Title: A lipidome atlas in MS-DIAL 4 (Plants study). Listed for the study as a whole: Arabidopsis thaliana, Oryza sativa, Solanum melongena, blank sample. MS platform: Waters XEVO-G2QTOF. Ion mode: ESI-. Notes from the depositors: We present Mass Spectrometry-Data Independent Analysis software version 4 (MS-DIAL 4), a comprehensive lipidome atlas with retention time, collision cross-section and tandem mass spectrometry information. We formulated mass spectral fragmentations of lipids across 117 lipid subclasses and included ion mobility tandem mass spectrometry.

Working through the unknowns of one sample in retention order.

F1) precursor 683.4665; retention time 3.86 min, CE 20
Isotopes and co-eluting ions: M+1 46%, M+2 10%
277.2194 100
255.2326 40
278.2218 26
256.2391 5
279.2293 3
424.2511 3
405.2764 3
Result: Ion formula C38H68O8P-; adduct and structure open. This scan alone may not settle the call.

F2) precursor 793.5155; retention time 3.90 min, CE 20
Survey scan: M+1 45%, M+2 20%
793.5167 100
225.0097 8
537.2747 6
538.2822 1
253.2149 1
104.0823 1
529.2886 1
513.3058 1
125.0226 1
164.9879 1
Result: Ion formula C41H77O12S-; adduct and structure open. This scan alone may not settle the call.

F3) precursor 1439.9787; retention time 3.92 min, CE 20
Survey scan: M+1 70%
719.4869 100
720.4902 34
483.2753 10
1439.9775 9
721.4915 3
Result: Ion formula probably C76H145O20P2-. This ion alone may not settle the call. Some main peaks are unassigned, so the spectrum may be mixed.

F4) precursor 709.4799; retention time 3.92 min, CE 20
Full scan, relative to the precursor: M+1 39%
279.2323 100 C18H31O2-
280.2387 26
279.2086 15 C14H32O3P-
277.2076 12
709.4811 12 C40H70O8P- (precursor)
110.9841 10
282.2433 7
281.2430 5
278.2208 3
448.2692 3
Result: CCCCCC=CCC=CCCCCCCCC(=O)OCC(COP(=O)(O)OC)OC(=O)CCCCCCCC=CCC=CCCCCC or a close isomer (C40H71O8P, [M-H]-). Class: Glycerophospholipids. This scan alone may not settle the call. (p = 0.93).
Ranked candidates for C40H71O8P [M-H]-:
- CCCCCC=CCC=CCCCCCCCC(=O)OCC(COP(=O)(O)OC)OC(=O)CCCCCCCC=CCC=CCCCCC 15%
- CCCCC=CCC=CCCCCCCCC(=O)OCC(COP(=O)(O)OCC)OC(=O)CCCCCCCC=CCC=CCCCCC 4%
- something else 81%

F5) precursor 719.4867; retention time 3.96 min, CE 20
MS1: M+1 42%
255.2341 100 C16H31O2-
483.2751 38
719.4927 28 C38H72O10P- (precursor)
484.2740 17
256.2337 14
253.2159 9 C16H29O2-
227.0335 5
152.9975 5
485.2577 3
152.9896 3
Result: Ion formula probably C38H72O10P-.

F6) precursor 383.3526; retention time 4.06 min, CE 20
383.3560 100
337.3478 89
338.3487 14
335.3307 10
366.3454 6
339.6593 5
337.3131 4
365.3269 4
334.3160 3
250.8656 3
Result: Precursor loses CH2O2 to 337.3478. Tentative formulas, best first: C24H47O3- (48% of fragment height). Under C24H47O3-: fragment formulas: 337.3478 C23H45O-, 335.3307 C23H43O-.

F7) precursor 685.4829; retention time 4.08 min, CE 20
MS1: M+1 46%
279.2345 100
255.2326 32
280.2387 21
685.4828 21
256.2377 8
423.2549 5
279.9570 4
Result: Ion formula probably C38H70O8P-. The call may need more than this one scan.

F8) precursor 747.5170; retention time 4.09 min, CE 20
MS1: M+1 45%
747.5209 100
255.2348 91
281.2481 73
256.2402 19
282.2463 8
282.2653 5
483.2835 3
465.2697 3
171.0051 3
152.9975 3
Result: Ion formula C40H76O10P-; adduct and structure open. This scan alone may not settle the call.

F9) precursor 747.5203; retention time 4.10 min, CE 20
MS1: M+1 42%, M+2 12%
747.5207 100 C40H76O10P- (precursor)
255.2335 84 C16H31O2-
281.2495 82 C18H33O2-
282.2459 19
256.2327 15
417.2455 5
281.2086 5
283.2679 4
256.2517 3
153.0076 3
Result: Ion formula probably C40H76O10P-.

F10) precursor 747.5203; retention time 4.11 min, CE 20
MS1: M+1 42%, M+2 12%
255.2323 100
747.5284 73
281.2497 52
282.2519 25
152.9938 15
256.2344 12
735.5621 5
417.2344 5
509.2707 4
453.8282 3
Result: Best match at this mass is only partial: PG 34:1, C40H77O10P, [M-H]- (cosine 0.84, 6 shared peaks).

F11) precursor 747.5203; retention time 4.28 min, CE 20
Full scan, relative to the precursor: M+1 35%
283.2649 100 C18H35O2-
511.3053 82 C24H48O9P-
747.5193 49 C40H76O10P- (precursor)
512.3062 35
284.2714 31
734.2303 13
253.2126 11
152.9979 9
245.0490 8
227.0312 5 C6H12O7P-
Result: Ion formula probably C40H76O10P-.

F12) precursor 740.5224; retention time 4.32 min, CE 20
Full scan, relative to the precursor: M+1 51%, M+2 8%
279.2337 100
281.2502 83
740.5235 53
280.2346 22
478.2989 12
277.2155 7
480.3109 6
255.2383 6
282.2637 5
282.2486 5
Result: Ion formula C41H75NO8P-; adduct and structure open. This scan alone may not settle the call.

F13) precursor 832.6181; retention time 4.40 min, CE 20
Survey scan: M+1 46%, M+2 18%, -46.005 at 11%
786.6053 100 C44H84NO10- (CH2O2 lost)
383.3362 51
787.6069 39
382.3307 28 C23H44NO3-
281.2871 10
788.6553 9
788.5981 9
328.2898 8
624.5513 7
149.0483 6
Result: Ion formula C45H86NO12-; adduct and structure open. This scan alone may not settle the call. (p = 0.95)

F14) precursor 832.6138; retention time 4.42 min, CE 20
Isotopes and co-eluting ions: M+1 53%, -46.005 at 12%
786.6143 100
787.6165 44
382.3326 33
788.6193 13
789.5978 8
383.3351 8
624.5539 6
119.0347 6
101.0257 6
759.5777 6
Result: Ion formula C45H86NO12-; adduct and structure open. This scan alone may not settle the call.

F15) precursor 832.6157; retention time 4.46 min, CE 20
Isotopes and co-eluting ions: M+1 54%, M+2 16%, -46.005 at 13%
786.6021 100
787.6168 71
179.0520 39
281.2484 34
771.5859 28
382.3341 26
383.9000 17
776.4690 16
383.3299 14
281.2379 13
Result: Ion formula C45H86NO12-; adduct and structure open. This scan alone may not settle the call.

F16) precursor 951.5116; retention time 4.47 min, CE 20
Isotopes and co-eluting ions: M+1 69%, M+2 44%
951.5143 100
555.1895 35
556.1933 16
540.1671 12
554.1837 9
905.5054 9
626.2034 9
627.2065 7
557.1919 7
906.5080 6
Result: Precursor loses CH2O2 to 905.5054.

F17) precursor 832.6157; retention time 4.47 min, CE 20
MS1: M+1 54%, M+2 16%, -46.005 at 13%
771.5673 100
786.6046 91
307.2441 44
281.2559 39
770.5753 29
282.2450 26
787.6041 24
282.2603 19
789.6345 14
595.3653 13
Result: Ion formula C45H86NO12-; adduct and structure open. This scan alone may not settle the call.

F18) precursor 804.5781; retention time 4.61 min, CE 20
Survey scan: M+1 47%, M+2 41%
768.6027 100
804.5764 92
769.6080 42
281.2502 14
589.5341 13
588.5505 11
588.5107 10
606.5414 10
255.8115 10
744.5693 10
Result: Ion formula probably C43H83NO10P-. Some main peaks are unassigned, so the spectrum may be mixed.

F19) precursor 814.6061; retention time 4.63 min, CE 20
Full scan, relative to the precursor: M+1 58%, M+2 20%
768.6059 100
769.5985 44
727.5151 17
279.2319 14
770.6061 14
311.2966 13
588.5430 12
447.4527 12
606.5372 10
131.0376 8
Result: Ion formula probably C45H84NO11-. This scan alone may not settle the call.

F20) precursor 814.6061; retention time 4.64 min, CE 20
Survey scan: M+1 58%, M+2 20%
769.6171 100
269.2478 89 C17H33O2-
768.6146 71
311.2960 70 C20H39O2-
279.2341 68 C18H31O2-
727.5235 41 C40H73NO10-•
770.6215 23
588.5434 23
727.5609 22 C41H77NO9-•
447.2799 18 C29H37NO3-•
Result: Ion formula probably C45H84NO11-. Class: Sphingolipids. (p = 0.76)

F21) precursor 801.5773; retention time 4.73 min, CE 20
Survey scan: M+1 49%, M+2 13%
255.2336 100 C16H31O2-
281.2452 23
491.3284 12
279.2332 12 C18H31O2-
281.2675 10
282.2427 10 C17H32NO2-
742.5369 9 C41H77NO8P- (C2H5NO lost)
256.2317 8
256.2462 6
259.2598 5
Result: Ion formula probably C43H82N2O9P-. (p = 0.54)

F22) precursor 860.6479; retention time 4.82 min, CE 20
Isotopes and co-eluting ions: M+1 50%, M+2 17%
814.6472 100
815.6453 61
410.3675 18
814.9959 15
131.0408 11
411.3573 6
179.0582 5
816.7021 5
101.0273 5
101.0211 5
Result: Ion formula C47H90NO12-; adduct and structure open. This scan alone may not settle the call.

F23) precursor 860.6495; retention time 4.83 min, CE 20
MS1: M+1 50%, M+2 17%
814.6437 100 C46H88NO10- (CH2O2 lost)
815.6434 60
652.6075 18
410.3729 15
411.3665 11
179.0552 11 C6H11O6-
816.6486 8
179.0375 7
101.0245 7 C4H5O3-
355.3159 5
Result: Ion formula C47H90NO12-; adduct and structure open. Class: Sphingolipids. This scan alone may not settle the call. (p = 0.97)

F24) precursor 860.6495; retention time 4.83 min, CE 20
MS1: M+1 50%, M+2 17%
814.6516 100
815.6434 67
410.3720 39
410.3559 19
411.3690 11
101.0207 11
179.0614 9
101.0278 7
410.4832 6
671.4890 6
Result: Ion formula C47H90NO12-; adduct and structure open. This scan alone may not settle the call.

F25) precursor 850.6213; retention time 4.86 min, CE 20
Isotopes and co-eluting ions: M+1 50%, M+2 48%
814.6416 100 C46H88NO10- (HCl lost)
850.6201 82 C46H89ClNO10- (precursor)
410.3644 60 C25H48NO3-
815.6408 42
355.3273 14
411.3723 13
119.0348 8 C4H7O4-
816.6573 6
179.0471 5 C7H12ClO3-
817.6556 4
Result: Likely formula C46H89NO10 ([M+Cl]-, ion C46H89ClNO10-). Class: Sphingolipids. (p = 0.89)

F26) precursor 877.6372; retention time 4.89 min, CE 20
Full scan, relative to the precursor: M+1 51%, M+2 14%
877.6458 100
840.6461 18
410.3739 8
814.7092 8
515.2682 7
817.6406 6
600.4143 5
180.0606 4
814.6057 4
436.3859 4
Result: Not annotated.

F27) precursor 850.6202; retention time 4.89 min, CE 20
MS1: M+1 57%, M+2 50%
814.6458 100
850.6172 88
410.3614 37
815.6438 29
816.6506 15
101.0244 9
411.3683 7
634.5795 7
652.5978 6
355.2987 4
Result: Ion formula probably C46H89ClNO10-.

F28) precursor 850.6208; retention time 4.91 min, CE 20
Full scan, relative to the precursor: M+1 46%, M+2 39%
814.6414 100 C46H88NO10- (HCl lost)
850.6120 79 C46H89ClNO10- (precursor)
410.3621 67 C25H48NO3-
815.6403 56
179.0570 8
355.3222 8 C22H43O3-
309.3096 8
411.3745 7 C27H52Cl-
113.0214 6
101.0221 6
Result: Likely formula C46H89NO10 ([M+Cl]-, ion C46H89ClNO10-). Class: Sphingolipids. (p = 0.89)

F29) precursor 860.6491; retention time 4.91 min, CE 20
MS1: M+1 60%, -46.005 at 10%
814.6434 100 C46H88NO10- (CH2O2 lost)
410.3672 62
815.6453 33
816.6570 13 C46H90NO10- (CO2 lost)
652.6113 8
356.3251 6
411.3674 5
281.2506 4
179.0760 4
309.3157 4
Result: Ion formula C47H90NO12-; adduct and structure open. Class: Sphingolipids. This scan alone may not settle the call. (p = 0.97)

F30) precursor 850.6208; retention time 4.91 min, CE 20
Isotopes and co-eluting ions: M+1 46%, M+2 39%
814.6484 100
850.6133 94 C46H89ClNO10- (precursor)
410.3674 69
815.6497 68
411.3626 18 C29H47O-
149.0407 12
652.5814 10 C41H79ClNO2- (C5H10O8 lost)
101.0193 9
355.3177 9
816.6474 7
Result: Ion formula C46H89ClNO10-; adduct and structure open. Class: Sphingolipids. (p = 0.98)
